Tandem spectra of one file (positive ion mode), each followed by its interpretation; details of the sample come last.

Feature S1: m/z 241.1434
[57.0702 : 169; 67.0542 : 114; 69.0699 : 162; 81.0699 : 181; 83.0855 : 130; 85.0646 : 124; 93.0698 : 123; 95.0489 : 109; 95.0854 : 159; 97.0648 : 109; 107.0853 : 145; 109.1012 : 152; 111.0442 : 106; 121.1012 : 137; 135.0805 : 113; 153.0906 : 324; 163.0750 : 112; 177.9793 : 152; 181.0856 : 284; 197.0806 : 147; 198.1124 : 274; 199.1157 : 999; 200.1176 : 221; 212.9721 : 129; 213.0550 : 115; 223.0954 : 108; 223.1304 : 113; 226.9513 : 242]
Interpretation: Ion formula C13H21O4+; adduct and structure open. Another ion of the same compound would help confirm this. Estimated probability 0.92. Retention time: 28 s.
Peaks:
- 57.0702 = C4H9+
- 67.0542 = C5H7+
- 69.0699 = C5H9+
- 81.0699 = C6H9+
- 83.0855 = C6H11+
- 85.0646 = C5H9O+
- 93.0698 = C7H9+
- 95.0489 = C6H7O+
- 95.0854 = C7H11+
- 97.0648 = C6H9O+
- 107.0853 = C8H11+
- 109.1012 = C8H13+
- 111.0442 = C6H7O2+
- 121.1012 = C9H13+
- 135.0805 = C9H11O+
- 153.0906 = C9H13O2+
- 163.0750 = C10H11O2+
- 181.0856 = C10H13O3+
- 197.0806 = C10H13O4+

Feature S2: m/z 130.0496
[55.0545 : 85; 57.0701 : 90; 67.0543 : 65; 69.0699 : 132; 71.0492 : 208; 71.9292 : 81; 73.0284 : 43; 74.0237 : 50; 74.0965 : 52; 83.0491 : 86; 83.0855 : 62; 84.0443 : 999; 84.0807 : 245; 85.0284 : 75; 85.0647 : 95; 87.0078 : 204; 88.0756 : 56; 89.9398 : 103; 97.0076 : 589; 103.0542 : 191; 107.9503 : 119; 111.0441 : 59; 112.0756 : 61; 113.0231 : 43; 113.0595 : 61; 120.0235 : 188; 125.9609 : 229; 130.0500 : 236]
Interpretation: Ion formula C5H8NO3+; adduct and structure open. Retention time: 43 s.

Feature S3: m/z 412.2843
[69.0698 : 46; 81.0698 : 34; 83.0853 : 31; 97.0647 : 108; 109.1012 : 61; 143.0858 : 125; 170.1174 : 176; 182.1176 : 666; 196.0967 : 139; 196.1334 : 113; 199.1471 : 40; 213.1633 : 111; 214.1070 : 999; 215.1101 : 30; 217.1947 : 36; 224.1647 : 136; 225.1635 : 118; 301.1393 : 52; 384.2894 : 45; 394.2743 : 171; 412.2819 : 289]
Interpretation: Ion formula C26H38NO3+; adduct and structure open. Estimated probability 0.99. Retention time: 64 s.
Peaks:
- 69.0698 = C5H9+
- 97.0647 = C6H9O+
- 109.1012 = C8H13+
- 143.0858 = C11H11+
- 170.1174 = C9H16NO2+
- 182.1176 = C10H16NO2+
- 196.0967 = C10H14NO3+
- 196.1334 = C11H18NO2+
- 213.1633 = C16H21+
- 224.1647 = C13H22NO2+
- 225.1635 = C17H21+
- 384.2894 = C25H38NO2+
- 394.2743 = C26H36NO2+
- 412.2819 = C26H38NO3+ (precursor)

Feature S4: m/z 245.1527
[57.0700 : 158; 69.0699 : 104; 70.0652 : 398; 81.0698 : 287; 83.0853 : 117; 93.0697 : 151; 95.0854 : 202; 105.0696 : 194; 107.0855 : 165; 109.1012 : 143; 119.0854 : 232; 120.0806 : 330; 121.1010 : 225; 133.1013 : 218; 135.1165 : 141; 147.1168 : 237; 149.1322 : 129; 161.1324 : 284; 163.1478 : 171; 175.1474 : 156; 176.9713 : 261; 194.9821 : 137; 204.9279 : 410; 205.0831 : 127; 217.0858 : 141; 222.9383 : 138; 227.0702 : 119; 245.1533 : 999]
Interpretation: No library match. Formula: undetermined. By mass alone: 163.1478 C12H19+, 161.1324 C12H17+, 149.1322 C11H17+, 147.1168 C11H15+, 135.1165 C10H15+, 133.1013 C10H13+, 121.1010 C9H13+, 119.0854 C9H11+, 109.1012 C8H13+, 107.0855 C8H11+, 105.0696 C8H9+, 95.0854 C7H11+, 93.0697 C7H9+, 83.0853 C6H11+, 81.0698 C6H9+, 70.0652 C4H8N+, 69.0699 C5H9+, 57.0700 C4H9+. Often a marker: 70.0652 (proline immonium); isomers are possible. Retention time: 78 s.

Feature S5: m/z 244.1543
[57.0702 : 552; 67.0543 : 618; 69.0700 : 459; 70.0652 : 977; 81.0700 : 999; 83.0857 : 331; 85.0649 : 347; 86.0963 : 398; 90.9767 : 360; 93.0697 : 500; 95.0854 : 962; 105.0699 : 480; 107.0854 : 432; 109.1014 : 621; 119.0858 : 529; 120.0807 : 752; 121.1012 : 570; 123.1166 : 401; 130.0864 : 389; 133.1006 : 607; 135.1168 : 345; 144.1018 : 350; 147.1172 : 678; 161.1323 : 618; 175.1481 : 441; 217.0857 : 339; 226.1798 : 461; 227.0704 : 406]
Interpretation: Tentative composition C12H22NO4+. Estimated probability 0.53. Retention time: 95 s.
Peaks:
- 57.0702 = C4H9+
- 67.0543 = C5H7+
- 69.0700 = C5H9+
- 70.0652 = C4H8N+
- 81.0700 = C6H9+
- 83.0857 = C6H11+
- 85.0649 = C5H9O+
- 86.0963 = C5H12N+
- 93.0697 = C7H9+
- 95.0854 = C7H11+
- 105.0699 = C8H9+
- 107.0854 = C8H11+
- 109.1014 = C8H13+
- 119.0858 = C9H11+
- 120.0807 = C8H10N+
- 121.1012 = C9H13+
- 123.1166 = C9H15+
- 130.0864 = C6H12NO2+
- 133.1006 = C10H13+
- 135.1168 = C10H15+
- 144.1018 = C7H14NO2+
- 147.1172 = C11H15+

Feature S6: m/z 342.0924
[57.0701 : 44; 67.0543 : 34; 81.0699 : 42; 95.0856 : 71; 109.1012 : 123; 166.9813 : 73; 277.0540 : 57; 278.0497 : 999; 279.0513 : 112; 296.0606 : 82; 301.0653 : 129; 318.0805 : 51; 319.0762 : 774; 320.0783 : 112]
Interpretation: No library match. Formula: undetermined. By mass alone: 109.1012 C8H13+, 95.0856 C7H11+. Retention time: 105 s.

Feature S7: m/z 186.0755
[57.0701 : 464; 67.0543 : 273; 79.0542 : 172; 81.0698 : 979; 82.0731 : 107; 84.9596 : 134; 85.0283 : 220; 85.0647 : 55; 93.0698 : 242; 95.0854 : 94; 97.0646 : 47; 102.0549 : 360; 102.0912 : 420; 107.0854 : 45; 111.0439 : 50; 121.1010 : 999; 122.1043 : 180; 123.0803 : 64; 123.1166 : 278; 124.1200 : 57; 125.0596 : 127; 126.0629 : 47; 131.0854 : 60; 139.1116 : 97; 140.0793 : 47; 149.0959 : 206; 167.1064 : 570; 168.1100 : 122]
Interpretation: Ion formula C8H12NO4+; adduct and structure open. Estimated probability 0.93. Retention time: 110 s.
Peaks:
- 57.0701 = C4H9+
- 67.0543 = C5H7+
- 79.0542 = C6H7+
- 81.0698 = C6H9+
- 85.0283 = C4H5O2+
- 85.0647 = C5H9O+
- 93.0698 = C7H9+
- 95.0854 = C7H11+
- 97.0646 = C6H9O+
- 102.0549 = C4H8NO2+
- 102.0912 = C5H12NO+
- 111.0439 = C6H7O2+
- 125.0596 = C7H9O2+

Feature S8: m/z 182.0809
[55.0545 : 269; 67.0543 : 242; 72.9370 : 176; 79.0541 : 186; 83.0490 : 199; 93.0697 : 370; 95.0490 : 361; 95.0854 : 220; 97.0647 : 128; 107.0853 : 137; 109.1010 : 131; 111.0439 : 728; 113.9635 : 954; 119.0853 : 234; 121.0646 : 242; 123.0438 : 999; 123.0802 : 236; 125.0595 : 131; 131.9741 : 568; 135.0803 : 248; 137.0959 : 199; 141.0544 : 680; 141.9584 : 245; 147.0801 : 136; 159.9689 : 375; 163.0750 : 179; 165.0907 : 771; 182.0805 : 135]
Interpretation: Tentative composition C9H12NO3+. Estimated probability 0.86. Retention time: 163 s.
Peaks:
- 55.0545 = C4H7+
- 67.0543 = C5H7+
- 79.0541 = C6H7+
- 83.0490 = C5H7O+
- 93.0697 = C7H9+
- 95.0490 = C6H7O+
- 95.0854 = C7H11+
- 97.0647 = C6H9O+
- 107.0853 = C8H11+
- 111.0439 = C6H7O2+
- 121.0646 = C8H9O+
- 123.0438 = C7H7O2+
- 123.0802 = C8H11O+
- 125.0595 = C7H9O2+
- 141.0544 = C7H9O3+
- 182.0805 = C9H12NO3+ (precursor)

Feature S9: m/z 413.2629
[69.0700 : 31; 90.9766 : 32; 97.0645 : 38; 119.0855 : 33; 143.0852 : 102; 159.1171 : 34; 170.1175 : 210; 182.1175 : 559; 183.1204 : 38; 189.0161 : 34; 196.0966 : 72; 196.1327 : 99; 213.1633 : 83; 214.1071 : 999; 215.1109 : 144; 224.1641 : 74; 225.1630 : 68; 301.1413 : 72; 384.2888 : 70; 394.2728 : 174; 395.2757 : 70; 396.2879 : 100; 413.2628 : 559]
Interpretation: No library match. Formula: undetermined. By mass alone: 170.1175 C9H16NO2+, 143.0852 C11H11+. Retention time: 197 s.

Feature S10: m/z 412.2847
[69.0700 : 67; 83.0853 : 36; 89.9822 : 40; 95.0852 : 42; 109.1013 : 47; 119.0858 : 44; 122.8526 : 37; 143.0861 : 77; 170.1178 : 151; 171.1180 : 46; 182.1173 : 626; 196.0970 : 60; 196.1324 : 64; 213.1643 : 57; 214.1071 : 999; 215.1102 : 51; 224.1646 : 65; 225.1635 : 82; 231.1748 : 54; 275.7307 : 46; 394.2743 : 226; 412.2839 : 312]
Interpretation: Ion formula C26H38NO3+; adduct and structure open. Likely class: Prenol lipids. Estimated probability 0.99. Retention time: 205 s.
Peaks:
- 69.0700 = C5H9+
- 95.0852 = C7H11+
- 109.1013 = C8H13+
- 119.0858 = C9H11+
- 143.0861 = C11H11+
- 170.1178 = C9H16NO2+
- 182.1173 = C10H16NO2+
- 196.0970 = C10H14NO3+
- 196.1324 = C11H18NO2+
- 213.1643 = C16H21+
- 224.1646 = C13H22NO2+
- 225.1635 = C17H21+
- 231.1748 = C16H23O+
- 394.2743 = C26H36NO2+
- 412.2839 = C26H38NO3+ (precursor)

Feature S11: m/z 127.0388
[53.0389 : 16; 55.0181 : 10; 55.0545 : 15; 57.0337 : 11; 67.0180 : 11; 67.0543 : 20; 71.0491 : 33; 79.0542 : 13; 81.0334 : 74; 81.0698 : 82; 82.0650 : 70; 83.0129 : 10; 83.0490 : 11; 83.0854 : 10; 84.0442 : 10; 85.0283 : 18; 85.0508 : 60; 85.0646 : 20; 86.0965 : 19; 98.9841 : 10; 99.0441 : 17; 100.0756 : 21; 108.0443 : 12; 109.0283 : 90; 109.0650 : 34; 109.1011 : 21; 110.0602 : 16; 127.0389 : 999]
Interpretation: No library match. Formula: undetermined. Precursor loses H2O to 109.0283, CO to 99.0441, C2H2O to 85.0283, CH2O2 to 81.0334. By mass alone: 109.0283 C6H5O2+, 99.0441 C5H7O2+, 85.0283 C4H5O2+, 83.0490 C5H7O+, 83.0129 C4H3O2+, 81.0334 C5H5O+, 79.0542 C6H7+, 71.0491 C4H7O+, 67.0543 C5H7+, 67.0180 C4H3O+, 57.0337 C3H5O+, 55.0545 C4H7+, 55.0181 C3H3O+, 53.0389 C4H5+. Retention time: 207 s.

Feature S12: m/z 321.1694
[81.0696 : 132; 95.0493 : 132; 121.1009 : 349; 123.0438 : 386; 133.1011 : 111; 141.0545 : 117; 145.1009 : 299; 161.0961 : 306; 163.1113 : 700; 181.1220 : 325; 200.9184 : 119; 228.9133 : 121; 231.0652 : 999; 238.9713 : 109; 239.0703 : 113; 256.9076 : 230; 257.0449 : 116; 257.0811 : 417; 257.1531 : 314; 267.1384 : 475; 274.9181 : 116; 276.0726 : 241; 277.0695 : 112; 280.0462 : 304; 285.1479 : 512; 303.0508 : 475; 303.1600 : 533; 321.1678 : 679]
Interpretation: Likely formula C18H24O5 ([M+H]+, ion C18H25O5+). Estimated probability 0.85. Retention time: 220 s.
Peaks:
- 81.0696 = C6H9+
- 95.0493 = C6H7O+
- 121.1009 = C9H13+
- 123.0438 = C7H7O2+
- 133.1011 = C10H13+
- 141.0545 = C7H9O3+
- 145.1009 = C11H13+
- 161.0961 = C11H13O+
- 163.1113 = C11H15O+
- 181.1220 = C11H17O2+
- 257.1531 = C17H21O2+
- 267.1384 = C18H19O2+
- 285.1479 = C18H21O3+
- 321.1678 = C18H25O5+ (precursor)

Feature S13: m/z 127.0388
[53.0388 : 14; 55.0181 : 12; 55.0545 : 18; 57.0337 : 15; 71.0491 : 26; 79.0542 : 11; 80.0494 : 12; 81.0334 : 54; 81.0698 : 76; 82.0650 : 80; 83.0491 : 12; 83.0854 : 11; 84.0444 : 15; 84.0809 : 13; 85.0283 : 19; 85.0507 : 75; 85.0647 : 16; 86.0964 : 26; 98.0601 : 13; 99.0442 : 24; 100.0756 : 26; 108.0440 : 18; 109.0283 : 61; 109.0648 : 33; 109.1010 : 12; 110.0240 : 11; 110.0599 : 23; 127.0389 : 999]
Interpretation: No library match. Formula: undetermined. Precursor loses H2O to 109.0283, CO to 99.0442, C2H2O to 85.0283, CH2O2 to 81.0334. By mass alone: 109.0283 C6H5O2+, 99.0442 C5H7O2+, 85.0283 C4H5O2+, 83.0491 C5H7O+, 81.0334 C5H5O+, 79.0542 C6H7+, 71.0491 C4H7O+, 57.0337 C3H5O+, 55.0545 C4H7+, 55.0181 C3H3O+, 53.0388 C4H5+. Retention time: 260 s.

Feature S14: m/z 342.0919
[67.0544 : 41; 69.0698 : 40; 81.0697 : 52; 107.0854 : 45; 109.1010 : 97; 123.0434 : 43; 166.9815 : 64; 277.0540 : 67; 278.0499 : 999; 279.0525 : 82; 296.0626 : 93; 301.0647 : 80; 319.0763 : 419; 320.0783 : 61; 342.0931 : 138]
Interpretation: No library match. Formula: undetermined. By mass alone: 109.1010 C8H13+, 81.0697 C6H9+. Retention time: 280 s.

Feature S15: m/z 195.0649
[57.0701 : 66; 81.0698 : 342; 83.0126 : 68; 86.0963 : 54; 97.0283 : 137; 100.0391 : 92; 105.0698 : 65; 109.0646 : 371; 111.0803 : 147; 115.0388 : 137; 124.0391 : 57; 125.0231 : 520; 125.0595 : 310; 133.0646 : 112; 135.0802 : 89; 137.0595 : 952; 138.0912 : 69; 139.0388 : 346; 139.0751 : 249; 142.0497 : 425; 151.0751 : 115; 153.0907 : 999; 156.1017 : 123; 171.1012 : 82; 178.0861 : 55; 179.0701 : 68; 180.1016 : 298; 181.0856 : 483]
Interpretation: Likely formula C10H10O4 ([M+H]+, ion C10H11O4+). Estimated probability 0.80. Retention time: 288 s.
Peaks:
- 81.0698 = C6H9+
- 83.0126 = C4H3O2+
- 97.0283 = C5H5O2+
- 105.0698 = C8H9+
- 109.0646 = C7H9O+
- 111.0803 = C7H11O+
- 115.0388 = C5H7O3+
- 125.0231 = C6H5O3+
- 125.0595 = C7H9O2+
- 133.0646 = C9H9O+
- 137.0595 = C8H9O2+
- 139.0388 = C7H7O3+
- 139.0751 = C8H11O2+
- 151.0751 = C9H11O2+

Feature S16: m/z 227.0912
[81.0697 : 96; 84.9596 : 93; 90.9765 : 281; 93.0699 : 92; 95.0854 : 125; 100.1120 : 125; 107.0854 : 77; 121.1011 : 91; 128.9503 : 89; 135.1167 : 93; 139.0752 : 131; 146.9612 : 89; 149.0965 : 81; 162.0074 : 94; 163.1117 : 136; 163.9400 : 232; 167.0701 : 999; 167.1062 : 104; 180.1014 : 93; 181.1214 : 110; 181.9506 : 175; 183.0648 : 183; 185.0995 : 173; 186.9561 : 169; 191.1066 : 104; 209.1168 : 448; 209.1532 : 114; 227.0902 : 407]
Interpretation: Tentative composition C11H15O5+. Retention time: 289 s.

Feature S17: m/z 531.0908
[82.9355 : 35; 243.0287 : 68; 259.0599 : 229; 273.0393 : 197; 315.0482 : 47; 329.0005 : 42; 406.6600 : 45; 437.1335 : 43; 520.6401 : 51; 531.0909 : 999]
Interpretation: Tentative composition C28H19O11+. A better scan would help confirm this. Estimated probability 0.84. Retention time: 307 s.
Possible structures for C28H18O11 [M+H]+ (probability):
- dialtenuisol, COc1cc(O)c2c(=O)oc3c(-c4c(O)cc5c(c4O)c(=O)oc4cc(O)cc(C)c45)c(O)c(O)cc3c2c1, p=14%
- not listed, p=86%
Peaks:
- 243.0287 = C13H7O5+
- 259.0599 = C14H11O5+
- 273.0393 = C14H9O6+
- 531.0909 = C28H19O11+ (precursor)

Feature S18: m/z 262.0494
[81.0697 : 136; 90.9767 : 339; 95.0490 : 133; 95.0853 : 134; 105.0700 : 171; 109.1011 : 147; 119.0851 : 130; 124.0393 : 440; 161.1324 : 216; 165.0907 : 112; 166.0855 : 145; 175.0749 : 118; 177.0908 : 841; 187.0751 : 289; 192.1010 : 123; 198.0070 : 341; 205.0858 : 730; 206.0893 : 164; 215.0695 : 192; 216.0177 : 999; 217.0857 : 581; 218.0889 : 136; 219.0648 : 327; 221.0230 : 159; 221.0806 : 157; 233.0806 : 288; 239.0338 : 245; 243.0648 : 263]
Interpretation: Likely calcium adduct ion: CaC7H15N4O2Cl+. Estimated probability 0.64. Retention time: 337 s.

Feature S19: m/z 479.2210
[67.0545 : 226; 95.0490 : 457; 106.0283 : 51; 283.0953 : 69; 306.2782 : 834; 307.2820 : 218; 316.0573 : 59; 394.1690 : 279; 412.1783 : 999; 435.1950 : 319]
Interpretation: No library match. Formula: undetermined. By mass alone: 95.0490 C6H7O+, 67.0545 C5H7+. Retention time: 355 s.

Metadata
MS platform: Q Exactive
Run type: blank
Method: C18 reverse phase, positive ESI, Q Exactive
Data set: Chemical and Genetic Fungal Diversity
Keywords: LCMS, ALTERNARIA
Repository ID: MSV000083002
